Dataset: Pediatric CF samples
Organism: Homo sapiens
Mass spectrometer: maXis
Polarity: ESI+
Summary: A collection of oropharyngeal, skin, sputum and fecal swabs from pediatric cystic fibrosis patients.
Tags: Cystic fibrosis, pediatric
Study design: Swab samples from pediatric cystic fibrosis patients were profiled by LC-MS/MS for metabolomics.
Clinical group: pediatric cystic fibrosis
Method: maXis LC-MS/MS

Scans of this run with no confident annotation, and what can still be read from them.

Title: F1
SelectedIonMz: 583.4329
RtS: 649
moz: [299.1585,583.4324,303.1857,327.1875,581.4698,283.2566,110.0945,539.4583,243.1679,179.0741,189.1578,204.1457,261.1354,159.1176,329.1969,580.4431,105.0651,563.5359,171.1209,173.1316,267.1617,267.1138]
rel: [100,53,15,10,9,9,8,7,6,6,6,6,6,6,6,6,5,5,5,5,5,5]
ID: Tentative composition C37H59O5+. This scan alone may not settle the call. Much of the strong signal is not assigned to this ion.

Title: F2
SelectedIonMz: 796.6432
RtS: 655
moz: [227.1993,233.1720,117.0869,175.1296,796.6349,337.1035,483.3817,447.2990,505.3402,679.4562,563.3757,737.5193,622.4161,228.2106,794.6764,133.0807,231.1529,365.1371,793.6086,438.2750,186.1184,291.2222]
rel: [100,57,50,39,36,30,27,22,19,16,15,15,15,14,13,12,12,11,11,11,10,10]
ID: Tentative composition C50H86NO6+.

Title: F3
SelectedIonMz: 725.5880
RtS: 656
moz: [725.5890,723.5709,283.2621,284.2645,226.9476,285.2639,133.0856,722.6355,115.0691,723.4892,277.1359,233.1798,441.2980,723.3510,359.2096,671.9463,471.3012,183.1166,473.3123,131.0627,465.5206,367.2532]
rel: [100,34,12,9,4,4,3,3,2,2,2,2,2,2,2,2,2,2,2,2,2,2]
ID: Tentative composition C41H82NaO8+. This ion alone may not settle the call.

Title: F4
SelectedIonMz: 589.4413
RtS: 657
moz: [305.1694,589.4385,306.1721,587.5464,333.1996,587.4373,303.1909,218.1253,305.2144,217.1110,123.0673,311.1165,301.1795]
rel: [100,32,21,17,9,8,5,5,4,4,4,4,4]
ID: Formula candidates: C31H61N2O8+, score 0.10.

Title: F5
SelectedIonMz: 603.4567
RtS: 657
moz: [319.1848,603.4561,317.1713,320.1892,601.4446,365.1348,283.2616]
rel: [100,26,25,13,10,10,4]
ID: Tentative composition C35H64NaO6+.

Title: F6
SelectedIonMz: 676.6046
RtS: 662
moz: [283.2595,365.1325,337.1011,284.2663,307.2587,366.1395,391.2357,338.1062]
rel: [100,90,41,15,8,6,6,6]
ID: Tentative composition C39H82NO7+.

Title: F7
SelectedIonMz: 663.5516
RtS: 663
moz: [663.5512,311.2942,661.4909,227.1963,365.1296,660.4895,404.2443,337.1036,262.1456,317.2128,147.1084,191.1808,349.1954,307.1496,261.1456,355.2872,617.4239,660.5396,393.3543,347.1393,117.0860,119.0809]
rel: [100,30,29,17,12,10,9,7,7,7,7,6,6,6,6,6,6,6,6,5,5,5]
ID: Tentative composition C41H75O6+. This scan alone may not settle the call.

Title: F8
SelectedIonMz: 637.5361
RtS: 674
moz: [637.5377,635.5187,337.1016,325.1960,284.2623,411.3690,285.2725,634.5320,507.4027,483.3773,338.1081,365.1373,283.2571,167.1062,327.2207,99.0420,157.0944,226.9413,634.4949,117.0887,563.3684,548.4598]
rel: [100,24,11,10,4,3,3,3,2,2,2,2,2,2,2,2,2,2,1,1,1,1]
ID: Tentative composition C39H73O6+. This scan alone may not settle the call.

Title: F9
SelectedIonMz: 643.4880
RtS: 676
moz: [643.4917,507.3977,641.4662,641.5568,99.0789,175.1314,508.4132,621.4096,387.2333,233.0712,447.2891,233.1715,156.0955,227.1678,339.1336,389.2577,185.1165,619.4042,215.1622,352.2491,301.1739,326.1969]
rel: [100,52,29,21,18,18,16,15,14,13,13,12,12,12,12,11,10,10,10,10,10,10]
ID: Tentative composition C38H68NaO6+. This scan alone may not settle the call.

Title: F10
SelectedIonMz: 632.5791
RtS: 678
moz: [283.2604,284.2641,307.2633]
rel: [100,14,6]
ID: The ion is C37H78NO6+. This scan alone may not settle the call.

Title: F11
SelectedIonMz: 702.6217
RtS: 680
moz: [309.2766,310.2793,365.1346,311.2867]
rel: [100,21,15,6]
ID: Tentative composition C41H84NO7+. (p = 0.55).
Peak assignments: 309.2766 C20H37O2+

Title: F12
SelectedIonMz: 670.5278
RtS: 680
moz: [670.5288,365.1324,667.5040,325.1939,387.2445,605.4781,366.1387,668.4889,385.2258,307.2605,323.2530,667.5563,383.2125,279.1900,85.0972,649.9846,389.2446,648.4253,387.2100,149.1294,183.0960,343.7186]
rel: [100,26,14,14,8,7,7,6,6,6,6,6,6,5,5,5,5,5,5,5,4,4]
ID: Unassigned.

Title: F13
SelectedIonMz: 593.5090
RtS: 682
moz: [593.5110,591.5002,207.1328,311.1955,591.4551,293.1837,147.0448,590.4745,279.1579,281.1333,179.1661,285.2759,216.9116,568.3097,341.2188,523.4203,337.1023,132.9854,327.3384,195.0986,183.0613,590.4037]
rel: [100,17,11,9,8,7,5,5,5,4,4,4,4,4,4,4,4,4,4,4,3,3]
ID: Tentative composition C35H70NaO5+. This ion alone may not settle the call.

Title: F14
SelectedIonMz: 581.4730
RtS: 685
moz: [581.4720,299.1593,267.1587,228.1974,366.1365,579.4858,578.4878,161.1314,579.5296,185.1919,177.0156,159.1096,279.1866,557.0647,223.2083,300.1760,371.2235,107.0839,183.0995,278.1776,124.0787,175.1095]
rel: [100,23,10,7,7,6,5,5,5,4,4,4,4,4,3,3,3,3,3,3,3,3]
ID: The ion is C33H66NaO6+. This ion alone may not settle the call.

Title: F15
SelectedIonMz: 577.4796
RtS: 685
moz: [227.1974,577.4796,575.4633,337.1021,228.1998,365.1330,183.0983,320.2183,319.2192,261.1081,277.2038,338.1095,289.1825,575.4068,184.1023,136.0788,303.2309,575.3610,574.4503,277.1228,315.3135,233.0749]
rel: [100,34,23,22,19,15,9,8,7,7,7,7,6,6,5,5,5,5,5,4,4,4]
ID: Tentative composition C36H65O5+. This scan alone may not settle the call. Much of the strong signal is not assigned to this ion.

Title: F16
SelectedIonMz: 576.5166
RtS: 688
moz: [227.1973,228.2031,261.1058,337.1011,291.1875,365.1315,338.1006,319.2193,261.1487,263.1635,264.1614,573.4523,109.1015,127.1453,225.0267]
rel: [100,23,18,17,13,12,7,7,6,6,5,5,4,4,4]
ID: C33H70NO6+; most likely C33H66O6 as [M+NH4]+. No structure assigned. Much of the strong signal is not assigned to this ion.

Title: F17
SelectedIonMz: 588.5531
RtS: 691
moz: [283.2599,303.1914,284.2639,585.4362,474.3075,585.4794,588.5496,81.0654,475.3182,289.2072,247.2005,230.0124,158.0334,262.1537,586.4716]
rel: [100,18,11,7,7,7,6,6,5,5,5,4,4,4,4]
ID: Tentative composition C35H74NO5+. This scan alone may not settle the call. Much of the strong signal is not assigned to this ion.

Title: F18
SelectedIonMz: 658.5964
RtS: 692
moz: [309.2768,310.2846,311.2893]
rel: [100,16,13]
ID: Tentative composition C39H80NO6+. (p = 0.59).
Candidates for C39H76O6 [M+NH4]+, with the chance of each: CCCCCCCCC=CCCCCCCCC(=O)OCCOCCOCCOCCOCCCCCCCCCCCCC (in silico) 0.15; other 0.85
Peak assignments: 309.2768 C20H37O2+

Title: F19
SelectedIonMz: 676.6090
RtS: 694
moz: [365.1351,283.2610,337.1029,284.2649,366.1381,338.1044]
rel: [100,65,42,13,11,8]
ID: Tentative composition C39H82NO7+.

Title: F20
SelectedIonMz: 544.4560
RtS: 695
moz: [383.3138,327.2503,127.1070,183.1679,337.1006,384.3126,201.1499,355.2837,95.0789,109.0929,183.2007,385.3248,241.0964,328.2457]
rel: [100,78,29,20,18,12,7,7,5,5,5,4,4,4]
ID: C31H62NO6+; most likely C31H58O6 as [M+NH4]+. No structure assigned. Class: Glycerolipids. This scan alone may not settle the call. (p = 0.93).
Peak assignments: 327.2503 C19H35O4+; 328.2457 C18H34NO4+; 355.2837 C21H39O4+; 383.3138 C23H43O4+

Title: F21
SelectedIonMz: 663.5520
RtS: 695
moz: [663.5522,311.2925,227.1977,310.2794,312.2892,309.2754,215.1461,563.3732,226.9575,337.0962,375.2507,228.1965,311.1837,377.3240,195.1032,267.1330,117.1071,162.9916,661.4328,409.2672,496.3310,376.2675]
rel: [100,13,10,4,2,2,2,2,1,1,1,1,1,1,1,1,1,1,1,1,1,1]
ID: Tentative composition C41H75O6+. This scan alone may not settle the call.

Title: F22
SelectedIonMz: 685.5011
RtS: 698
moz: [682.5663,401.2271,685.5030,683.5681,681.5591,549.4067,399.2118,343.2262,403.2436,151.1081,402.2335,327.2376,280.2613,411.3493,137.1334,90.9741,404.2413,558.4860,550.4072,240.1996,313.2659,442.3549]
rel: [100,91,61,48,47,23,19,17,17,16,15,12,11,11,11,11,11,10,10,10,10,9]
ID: Not annotated.
